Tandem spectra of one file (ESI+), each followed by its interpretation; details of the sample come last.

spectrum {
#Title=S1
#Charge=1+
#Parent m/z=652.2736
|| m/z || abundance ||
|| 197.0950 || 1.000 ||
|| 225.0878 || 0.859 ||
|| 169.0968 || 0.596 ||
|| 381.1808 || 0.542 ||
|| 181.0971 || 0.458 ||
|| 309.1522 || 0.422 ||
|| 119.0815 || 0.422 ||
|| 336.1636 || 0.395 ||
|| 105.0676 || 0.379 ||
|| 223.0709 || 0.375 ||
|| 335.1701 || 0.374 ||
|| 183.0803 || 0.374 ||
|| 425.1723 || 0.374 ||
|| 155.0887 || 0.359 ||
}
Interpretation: Unknown. RT = 22.1 min

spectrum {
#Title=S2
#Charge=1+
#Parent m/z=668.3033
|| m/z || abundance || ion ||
|| 225.0891 || 1.000 ||  ||
|| 243.0999 || 0.628 || C15H15O3+ ||
|| 467.1833 || 0.419 ||  ||
|| 275.1259 || 0.415 || C16H19O4+ ||
|| 601.2388 || 0.254 || C35H37O9+ loss of CH9NO2 ||
|| 183.0796 || 0.241 || C13H11O+ ||
|| 485.1938 || 0.235 ||  ||
|| 226.0924 || 0.160 ||  ||
|| 468.1859 || 0.148 ||  ||
|| 439.1861 || 0.140 ||  ||
|| 359.1480 || 0.134 || C20H23O6+ ||
|| 515.2037 || 0.126 ||  ||
|| 437.1706 || 0.121 ||  ||
|| 602.2430 || 0.118 ||  ||
}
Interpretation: Ion C36H46NO11+, likely [M+NH4]+ of C36H42O11; structure open. This scan alone may not settle the call. (p = 0.84). RT = 22.1 min

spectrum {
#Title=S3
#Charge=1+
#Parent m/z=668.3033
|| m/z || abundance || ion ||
|| 225.0893 || 1.000 ||  ||
|| 183.0794 || 0.429 || C13H11O+ ||
|| 243.1001 || 0.392 || C15H15O3+ ||
|| 197.0948 || 0.177 || C14H13O+ ||
|| 226.0912 || 0.148 ||  ||
|| 467.1823 || 0.110 ||  ||
|| 223.0760 || 0.092 || C15H11O2+ ||
|| 215.1030 || 0.092 ||  ||
|| 201.0898 || 0.084 || C13H13O2+ ||
|| 275.1264 || 0.082 || C16H19O4+ ||
|| 227.1007 || 0.072 ||  ||
|| 439.1877 || 0.068 ||  ||
|| 213.0893 || 0.064 || C14H13O2+ ||
|| 241.0863 || 0.064 || C15H13O3+ ||
}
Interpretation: Ion C36H46NO11+, likely [M+NH4]+ of C36H42O11; structure open. Likely class: Prenol lipids. (p = 0.89). RT = 22.1 min

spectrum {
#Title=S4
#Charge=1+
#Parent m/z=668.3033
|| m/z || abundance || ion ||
|| 225.0896 || 1.000 ||  ||
|| 183.0787 || 0.630 || C13H11O+ ||
|| 197.0943 || 0.477 || C14H13O+ ||
|| 243.1004 || 0.184 || C15H15O3+ ||
|| 226.0952 || 0.182 ||  ||
|| 155.0852 || 0.153 || C12H11+ ||
|| 223.0738 || 0.147 || C15H11O2+ ||
|| 201.0892 || 0.139 || C13H13O2+ ||
|| 169.0989 || 0.119 ||  ||
|| 198.0969 || 0.099 ||  ||
|| 213.0909 || 0.097 || C14H13O2+ ||
|| 215.1046 || 0.095 || C14H15O2+ ||
|| 119.0829 || 0.075 ||  ||
|| 184.0816 || 0.064 ||  ||
}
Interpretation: Ion C36H46NO11+, likely [M+NH4]+ of C36H42O11; structure open. Likely class: Prenol lipids. (p = 0.89). RT = 22.1 min

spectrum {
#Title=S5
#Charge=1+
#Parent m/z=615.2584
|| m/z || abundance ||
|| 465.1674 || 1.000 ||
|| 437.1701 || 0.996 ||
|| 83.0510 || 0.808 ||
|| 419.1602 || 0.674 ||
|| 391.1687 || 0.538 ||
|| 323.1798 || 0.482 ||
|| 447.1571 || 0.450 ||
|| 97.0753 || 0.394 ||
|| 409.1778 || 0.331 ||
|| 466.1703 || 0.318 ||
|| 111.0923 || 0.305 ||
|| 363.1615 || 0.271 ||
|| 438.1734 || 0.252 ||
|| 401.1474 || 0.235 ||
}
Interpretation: Small ions: 111.0923 C6H11N2+, 97.0753 C5H9N2+. RT = 22.1 min

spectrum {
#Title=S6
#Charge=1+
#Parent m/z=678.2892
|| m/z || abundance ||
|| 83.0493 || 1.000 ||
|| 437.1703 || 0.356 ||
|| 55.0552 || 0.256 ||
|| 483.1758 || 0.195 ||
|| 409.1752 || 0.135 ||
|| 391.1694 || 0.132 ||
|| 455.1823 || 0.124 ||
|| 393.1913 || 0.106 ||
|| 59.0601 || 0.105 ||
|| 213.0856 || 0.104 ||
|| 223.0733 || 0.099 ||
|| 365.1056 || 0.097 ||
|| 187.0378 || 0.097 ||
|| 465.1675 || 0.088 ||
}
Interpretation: Small ions: 59.0601 C2H7N2+, 55.0552 C4H7+. RT = 22.1 min

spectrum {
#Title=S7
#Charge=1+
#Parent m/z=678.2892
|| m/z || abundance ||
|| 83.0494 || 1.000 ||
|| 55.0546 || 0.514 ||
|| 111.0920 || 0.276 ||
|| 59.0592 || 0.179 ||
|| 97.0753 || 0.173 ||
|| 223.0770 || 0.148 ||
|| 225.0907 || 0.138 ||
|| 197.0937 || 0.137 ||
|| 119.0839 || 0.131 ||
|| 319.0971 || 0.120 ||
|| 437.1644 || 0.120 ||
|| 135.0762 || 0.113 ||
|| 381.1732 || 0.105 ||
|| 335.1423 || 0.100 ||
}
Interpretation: Small ions: 111.0920 C6H11N2+, 97.0753 C5H9N2+, 83.0494 C5H7O+, 59.0592 C2H7N2+, 55.0546 C4H7+. RT = 22.1 min

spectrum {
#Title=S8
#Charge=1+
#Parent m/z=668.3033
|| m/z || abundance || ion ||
|| 225.0896 || 1.000 ||  ||
|| 183.0795 || 0.485 || C13H11O+ ||
|| 243.1005 || 0.397 || C15H15O3+ ||
|| 197.0946 || 0.211 || C14H13O+ ||
|| 226.0934 || 0.174 ||  ||
|| 467.1827 || 0.134 ||  ||
|| 215.1042 || 0.104 || C14H15O2+ ||
|| 201.0899 || 0.083 || C13H13O2+ ||
|| 275.1250 || 0.072 || C16H19O4+ ||
|| 241.0854 || 0.070 || C15H13O3+ ||
|| 223.0769 || 0.068 ||  ||
|| 449.1732 || 0.064 ||  ||
|| 439.1887 || 0.061 ||  ||
|| 213.0890 || 0.059 || C14H13O2+ ||
}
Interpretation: Ion C36H46NO11+, likely [M+NH4]+ of C36H42O11; structure open. Likely class: Prenol lipids. (p = 0.89). RT = 22.1 min

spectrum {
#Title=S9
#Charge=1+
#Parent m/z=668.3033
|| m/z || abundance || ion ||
|| 225.0889 || 1.000 ||  ||
|| 183.0789 || 0.649 || C13H11O+ ||
|| 197.0946 || 0.475 || C14H13O+ ||
|| 243.1000 || 0.202 || C15H15O3+ ||
|| 226.0938 || 0.133 ||  ||
|| 155.0847 || 0.130 || C12H11+ ||
|| 201.0892 || 0.122 || C13H13O2+ ||
|| 223.0761 || 0.116 ||  ||
|| 169.0976 || 0.116 ||  ||
|| 215.1065 || 0.105 || C14H15O2+ ||
|| 213.0886 || 0.082 || C14H13O2+ ||
|| 184.0815 || 0.070 ||  ||
|| 241.0863 || 0.054 || C15H13O3+ ||
|| 198.0998 || 0.051 ||  ||
}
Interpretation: Ion C36H46NO11+, likely [M+NH4]+ of C36H42O11; structure open. (p = 0.89). RT = 22.2 min

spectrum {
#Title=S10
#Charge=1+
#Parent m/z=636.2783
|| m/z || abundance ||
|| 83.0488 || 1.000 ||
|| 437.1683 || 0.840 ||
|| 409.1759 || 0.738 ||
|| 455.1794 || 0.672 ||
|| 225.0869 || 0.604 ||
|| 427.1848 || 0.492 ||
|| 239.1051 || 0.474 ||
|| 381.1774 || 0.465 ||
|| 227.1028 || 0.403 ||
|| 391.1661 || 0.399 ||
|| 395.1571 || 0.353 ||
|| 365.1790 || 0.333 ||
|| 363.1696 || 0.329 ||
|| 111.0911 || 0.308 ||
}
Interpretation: Small ions: 111.0911 C6H11N2+. RT = 22.2 min

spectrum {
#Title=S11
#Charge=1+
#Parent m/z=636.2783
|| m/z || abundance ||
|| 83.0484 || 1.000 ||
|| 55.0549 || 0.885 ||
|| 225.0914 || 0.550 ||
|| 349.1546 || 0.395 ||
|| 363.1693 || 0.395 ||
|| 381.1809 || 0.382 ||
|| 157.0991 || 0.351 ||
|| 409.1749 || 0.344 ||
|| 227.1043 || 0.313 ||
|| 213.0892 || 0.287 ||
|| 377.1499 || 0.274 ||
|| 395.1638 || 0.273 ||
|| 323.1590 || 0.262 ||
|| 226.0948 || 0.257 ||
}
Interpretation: Small ions: 55.0549 C4H7+. RT = 22.2 min

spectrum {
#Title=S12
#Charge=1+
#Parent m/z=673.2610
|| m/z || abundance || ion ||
|| 399.1383 || 1.000 || C20H24NaO7+ ||
|| 297.1076 || 0.250 || C16H18NaO4+ ||
|| 400.1450 || 0.229 || C20H25NaO7+• ||
|| 673.2637 || 0.191 || C36H42NaO11+ (precursor) ||
|| 298.1061 || 0.054 ||  ||
|| 401.1384 || 0.042 ||  ||
|| 111.0923 || 0.041 ||  ||
|| 399.3811 || 0.029 ||  ||
|| 465.1606 || 0.028 ||  ||
|| 419.1710 || 0.020 ||  ||
}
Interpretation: Ion C36H42NaO11+, likely [M+Na]+ of C36H42O11; structure open. Another ion of the same compound would help confirm this. (p = 0.84). RT = 22.2 min

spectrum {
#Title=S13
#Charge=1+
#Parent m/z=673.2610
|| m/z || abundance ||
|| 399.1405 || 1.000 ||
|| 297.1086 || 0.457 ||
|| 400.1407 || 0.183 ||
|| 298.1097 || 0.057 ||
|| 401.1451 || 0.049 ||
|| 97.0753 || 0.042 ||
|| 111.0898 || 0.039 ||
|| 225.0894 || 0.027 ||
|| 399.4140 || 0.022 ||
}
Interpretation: Ion C36H42NaO11+, likely [M+Na]+ of C36H42O11; structure open. Another ion of the same compound would help confirm this. (p = 0.83). RT = 22.2 min

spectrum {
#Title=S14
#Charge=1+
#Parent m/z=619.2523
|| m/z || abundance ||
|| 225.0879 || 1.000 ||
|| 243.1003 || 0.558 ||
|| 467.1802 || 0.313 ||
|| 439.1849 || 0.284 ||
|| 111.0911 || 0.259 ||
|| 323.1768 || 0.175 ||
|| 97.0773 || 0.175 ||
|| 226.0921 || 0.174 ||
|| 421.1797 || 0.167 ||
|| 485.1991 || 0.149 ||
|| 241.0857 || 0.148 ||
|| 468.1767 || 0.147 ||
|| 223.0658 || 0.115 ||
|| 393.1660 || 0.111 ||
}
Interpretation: Ranked ion formulas (unconfirmed): C36H35N4O6+ (88% of fragment height); C27H43N2O12S+ (92% of fragment height). Small ions: 111.0911 C6H11N2+. RT = 22.2 min

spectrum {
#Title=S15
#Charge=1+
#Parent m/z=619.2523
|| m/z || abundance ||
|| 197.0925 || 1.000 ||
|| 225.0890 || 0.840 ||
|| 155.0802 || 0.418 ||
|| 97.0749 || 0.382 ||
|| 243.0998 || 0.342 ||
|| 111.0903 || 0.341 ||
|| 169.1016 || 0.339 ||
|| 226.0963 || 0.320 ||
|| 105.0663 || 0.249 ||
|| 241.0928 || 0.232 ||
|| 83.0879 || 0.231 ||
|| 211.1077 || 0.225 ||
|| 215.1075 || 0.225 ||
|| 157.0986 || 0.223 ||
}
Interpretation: Small ions: 169.1016 C13H13+. RT = 22.2 min

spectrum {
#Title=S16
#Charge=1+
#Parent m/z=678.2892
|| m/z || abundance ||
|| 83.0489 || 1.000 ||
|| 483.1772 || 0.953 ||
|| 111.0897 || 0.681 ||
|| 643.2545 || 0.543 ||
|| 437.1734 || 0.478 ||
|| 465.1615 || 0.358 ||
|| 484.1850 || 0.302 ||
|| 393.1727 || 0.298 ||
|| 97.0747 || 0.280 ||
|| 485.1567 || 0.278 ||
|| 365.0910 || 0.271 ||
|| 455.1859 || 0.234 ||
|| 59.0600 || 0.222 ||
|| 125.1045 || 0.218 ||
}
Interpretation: Mass differences fit H2O + NH3 to 643.2545. Small ions: 59.0600 C2H7N2+. RT = 22.2 min

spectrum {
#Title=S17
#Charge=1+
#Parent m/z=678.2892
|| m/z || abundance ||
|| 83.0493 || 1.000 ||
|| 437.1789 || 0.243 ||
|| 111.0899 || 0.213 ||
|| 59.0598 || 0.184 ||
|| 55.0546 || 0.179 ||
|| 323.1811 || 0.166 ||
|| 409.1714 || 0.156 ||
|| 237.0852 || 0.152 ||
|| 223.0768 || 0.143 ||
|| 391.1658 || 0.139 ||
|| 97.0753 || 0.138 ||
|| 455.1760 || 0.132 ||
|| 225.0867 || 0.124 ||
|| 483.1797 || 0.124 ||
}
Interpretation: Small ions: 97.0753 C5H9N2+, 83.0493 C5H7O+, 59.0598 C2H7N2+, 55.0546 C4H7+. RT = 22.2 min

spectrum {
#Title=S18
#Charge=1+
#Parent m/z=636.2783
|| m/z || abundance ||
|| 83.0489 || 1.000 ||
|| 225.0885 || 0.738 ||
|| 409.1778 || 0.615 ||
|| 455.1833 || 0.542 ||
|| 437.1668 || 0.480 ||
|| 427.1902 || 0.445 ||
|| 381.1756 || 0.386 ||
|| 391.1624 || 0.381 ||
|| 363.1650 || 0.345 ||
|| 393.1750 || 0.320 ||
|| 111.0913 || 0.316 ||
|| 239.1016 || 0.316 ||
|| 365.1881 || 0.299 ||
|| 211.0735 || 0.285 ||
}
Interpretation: Small ions: 111.0913 C6H11N2+. RT = 22.2 min

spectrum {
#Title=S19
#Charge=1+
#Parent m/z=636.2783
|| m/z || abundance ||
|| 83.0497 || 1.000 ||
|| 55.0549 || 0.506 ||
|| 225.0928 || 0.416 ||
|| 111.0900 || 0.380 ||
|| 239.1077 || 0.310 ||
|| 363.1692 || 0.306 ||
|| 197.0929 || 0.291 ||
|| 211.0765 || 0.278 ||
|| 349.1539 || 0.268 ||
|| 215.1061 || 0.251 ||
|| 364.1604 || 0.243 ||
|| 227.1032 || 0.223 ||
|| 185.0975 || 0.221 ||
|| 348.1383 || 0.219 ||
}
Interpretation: Small ions: 83.0497 C5H7O+, 55.0549 C4H7+. RT = 22.2 min

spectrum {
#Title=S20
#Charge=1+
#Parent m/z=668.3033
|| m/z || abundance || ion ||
|| 225.0899 || 1.000 ||  ||
|| 243.1006 || 0.585 || C15H15O3+ ||
|| 467.1828 || 0.382 ||  ||
|| 275.1261 || 0.375 || C16H19O4+ ||
|| 601.2361 || 0.286 || C35H37O9+ loss of CH9NO2 ||
|| 485.1936 || 0.239 ||  ||
|| 183.0792 || 0.174 || C13H11O+ ||
|| 226.0922 || 0.155 ||  ||
|| 468.1880 || 0.150 ||  ||
|| 583.2285 || 0.148 || C35H35O8+ loss of CH11NO3 ||
|| 619.2511 || 0.135 || C35H39O10+ loss of CH7NO ||
|| 439.1863 || 0.125 ||  ||
|| 241.0861 || 0.118 || C15H13O3+ ||
|| 111.0928 || 0.117 ||  ||
}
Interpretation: Ion C36H46NO11+, likely [M+NH4]+ of C36H42O11; structure open. Likely class: Prenol lipids. This scan alone may not settle the call. (p = 0.84). RT = 22.3 min

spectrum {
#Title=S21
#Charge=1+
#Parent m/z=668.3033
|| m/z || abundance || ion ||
|| 225.0905 || 1.000 ||  ||
|| 183.0784 || 0.847 || C13H11O+ ||
|| 197.0943 || 0.563 || C14H13O+ ||
|| 243.1004 || 0.286 || C15H15O3+ ||
|| 226.0953 || 0.207 ||  ||
|| 201.0878 || 0.144 ||  ||
|| 223.0735 || 0.141 || C15H11O2+ ||
|| 83.0504 || 0.132 ||  ||
|| 169.0989 || 0.116 ||  ||
|| 97.0723 || 0.116 ||  ||
|| 213.0925 || 0.108 ||  ||
|| 215.1017 || 0.106 ||  ||
|| 111.0885 || 0.099 ||  ||
|| 184.0809 || 0.090 ||  ||
}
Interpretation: Ion C36H46NO11+, likely [M+NH4]+ of C36H42O11; structure open. Likely class: Prenol lipids. (p = 0.87). RT = 22.3 min

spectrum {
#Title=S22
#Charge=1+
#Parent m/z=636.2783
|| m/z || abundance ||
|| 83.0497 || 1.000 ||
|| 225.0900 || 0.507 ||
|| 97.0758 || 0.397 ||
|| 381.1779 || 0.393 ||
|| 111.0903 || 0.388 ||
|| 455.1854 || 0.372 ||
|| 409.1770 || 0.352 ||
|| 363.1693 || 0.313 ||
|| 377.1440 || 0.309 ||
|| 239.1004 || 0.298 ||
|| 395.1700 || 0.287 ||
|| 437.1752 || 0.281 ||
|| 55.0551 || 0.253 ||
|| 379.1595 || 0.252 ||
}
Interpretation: Small ions: 97.0758 C5H9N2+, 83.0497 C5H7O+, 55.0551 C4H7+. RT = 22.3 min

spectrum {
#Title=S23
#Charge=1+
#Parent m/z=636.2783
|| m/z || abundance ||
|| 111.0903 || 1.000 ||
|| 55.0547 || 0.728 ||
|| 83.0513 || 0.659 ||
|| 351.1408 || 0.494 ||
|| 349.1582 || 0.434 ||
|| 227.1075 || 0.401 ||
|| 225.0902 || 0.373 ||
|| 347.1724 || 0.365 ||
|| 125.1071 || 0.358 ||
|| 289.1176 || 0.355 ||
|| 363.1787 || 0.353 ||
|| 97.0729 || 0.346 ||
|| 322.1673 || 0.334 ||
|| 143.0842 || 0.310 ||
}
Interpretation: Small ions: 125.1071 C7H13N2+, 55.0547 C4H7+. RT = 22.3 min

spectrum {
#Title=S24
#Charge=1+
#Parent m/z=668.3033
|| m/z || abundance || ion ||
|| 225.0890 || 1.000 ||  ||
|| 243.0998 || 0.688 || C15H15O3+ ||
|| 275.1281 || 0.396 || C16H19O4+ ||
|| 467.1811 || 0.390 ||  ||
|| 183.0769 || 0.321 ||  ||
|| 485.1940 || 0.299 ||  ||
|| 111.0912 || 0.273 ||  ||
|| 601.2374 || 0.258 || C35H37O9+ loss of CH9NO2 ||
|| 468.1875 || 0.207 || C22H30NO10+ ||
|| 439.1894 || 0.204 ||  ||
|| 359.1407 || 0.186 || C27H19O+ ||
|| 241.0846 || 0.175 || C15H13O3+ ||
|| 486.1928 || 0.172 || C22H32NO11+ loss of C14H14 ||
|| 443.0901 || 0.159 ||  ||
}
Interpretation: Best ion formula, uncertain: C36H46NO11+. Likely class: Prenol lipids. This scan alone may not settle the call. (p = 0.89). RT = 22.5 min

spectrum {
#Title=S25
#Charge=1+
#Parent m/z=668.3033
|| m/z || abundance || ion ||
|| 225.0900 || 1.000 ||  ||
|| 183.0794 || 0.501 || C13H11O+ ||
|| 243.0990 || 0.345 || C15H15O3+ ||
|| 197.0964 || 0.175 || C14H13O+ ||
|| 201.0891 || 0.174 || C13H13O2+ ||
|| 226.0939 || 0.165 ||  ||
|| 111.0902 || 0.161 ||  ||
|| 244.1026 || 0.108 ||  ||
|| 467.1866 || 0.101 || C23H31O10+ ||
|| 184.0768 || 0.100 ||  ||
|| 223.0659 || 0.088 ||  ||
|| 215.1102 || 0.077 ||  ||
|| 99.0446 || 0.077 || C5H7O2+ ||
|| 439.1866 || 0.076 ||  ||
}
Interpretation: Ion C36H46NO11+, likely [M+NH4]+ of C36H42O11; structure open. Likely class: Prenol lipids. (p = 0.85). RT = 22.6 min

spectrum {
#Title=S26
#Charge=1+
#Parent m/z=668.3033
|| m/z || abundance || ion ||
|| 225.0887 || 1.000 ||  ||
|| 243.1018 || 0.535 || C15H15O3+ ||
|| 275.1274 || 0.292 || C16H19O4+ ||
|| 485.1919 || 0.283 ||  ||
|| 467.1841 || 0.266 ||  ||
|| 601.2405 || 0.246 || C35H37O9+ loss of CH9NO2 ||
|| 183.0805 || 0.215 || C13H11O+ ||
|| 583.2305 || 0.180 || C35H35O8+ loss of CH11NO3 ||
|| 468.1871 || 0.172 || C22H30NO10+ ||
|| 111.0910 || 0.171 ||  ||
|| 226.0945 || 0.146 ||  ||
|| 341.1384 || 0.140 || C20H21O5+ ||
|| 515.2012 || 0.135 ||  ||
|| 439.1855 || 0.133 ||  ||
}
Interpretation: Ion C36H46NO11+, likely [M+NH4]+ of C36H42O11; structure open. Likely class: Prenol lipids. This scan alone may not settle the call. (p = 0.84). RT = 22.6 min

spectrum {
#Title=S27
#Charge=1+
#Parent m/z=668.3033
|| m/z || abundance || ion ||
|| 225.0909 || 1.000 ||  ||
|| 183.0793 || 0.730 || C13H11O+ ||
|| 197.0941 || 0.486 || C14H13O+ ||
|| 243.0980 || 0.283 ||  ||
|| 155.0842 || 0.228 || C12H11+ ||
|| 201.0929 || 0.195 ||  ||
|| 226.0947 || 0.188 ||  ||
|| 184.0838 || 0.142 ||  ||
|| 169.0997 || 0.128 || C13H13+ ||
|| 215.1057 || 0.125 || C14H15O2+ ||
|| 227.1046 || 0.116 || C15H15O2+ ||
|| 223.0780 || 0.115 ||  ||
|| 381.1725 || 0.098 || C16H29O10+ ||
|| 55.0532 || 0.092 || C4H7+ ||
}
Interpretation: Ion C36H46NO11+, likely [M+NH4]+ of C36H42O11; structure open. (p = 0.86). RT = 22.6 min

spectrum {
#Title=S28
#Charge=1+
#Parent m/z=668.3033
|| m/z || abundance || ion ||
|| 225.0885 || 1.000 ||  ||
|| 243.1016 || 0.505 || C15H15O3+ ||
|| 467.1849 || 0.382 ||  ||
|| 275.1243 || 0.293 || C16H19O4+ ||
|| 485.1858 || 0.287 || C22H31NO11+• ||
|| 583.2268 || 0.280 || C35H35O8+ loss of CH11NO3 ||
|| 601.2364 || 0.270 || C35H37O9+ loss of CH9NO2 ||
|| 183.0824 || 0.224 ||  ||
|| 515.2026 || 0.203 ||  ||
|| 440.1894 || 0.186 || C21H30NO9+ ||
|| 584.2263 || 0.179 || C34H34NO8+ loss of C2H12O3 ||
|| 443.0948 || 0.169 || C22H19O10+ ||
|| 59.0601 || 0.168 ||  ||
|| 497.1904 || 0.161 || C23H31NO11+• ||
}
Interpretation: Best ion formula, uncertain: C36H46NO11+. Likely class: Prenol lipids. This scan alone may not settle the call. (p = 0.89). RT = 22.6 min

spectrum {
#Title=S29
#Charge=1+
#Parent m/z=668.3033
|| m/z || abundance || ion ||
|| 225.0899 || 1.000 ||  ||
|| 183.0792 || 0.333 || C13H11O+ ||
|| 243.1017 || 0.325 || C15H15O3+ ||
|| 197.0946 || 0.226 || C14H13O+ ||
|| 443.0921 || 0.196 || C22H19O10+ ||
|| 226.0926 || 0.174 ||  ||
|| 201.0924 || 0.163 ||  ||
|| 215.1041 || 0.136 || C14H15O2+ ||
|| 223.0690 || 0.123 ||  ||
|| 408.1649 || 0.112 || C20H26NO8+ ||
|| 155.0840 || 0.103 || C12H11+ ||
|| 409.1755 || 0.100 ||  ||
|| 467.1858 || 0.093 || C23H31O10+ ||
|| 213.0932 || 0.091 ||  ||
}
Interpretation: Ion C36H46NO11+, likely [M+NH4]+ of C36H42O11; structure open. Likely class: Prenol lipids. (p = 0.86). RT = 22.6 min

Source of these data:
Organism: Sarcandra hainanensis
Instrument: 6520B Q-TOF LC/MS
Study design: UPLC-MS/MS profiling of a Sarcandra hainanensis plant extract to discover lindenane sesquiterpenoids. Runs differ only by the precursor m/z range acquired; there is no comparison between experimental groups.
Material: plant extract
Dataset: UPLC-MS/MS data of Sarcandra hainanensis extract
Accession: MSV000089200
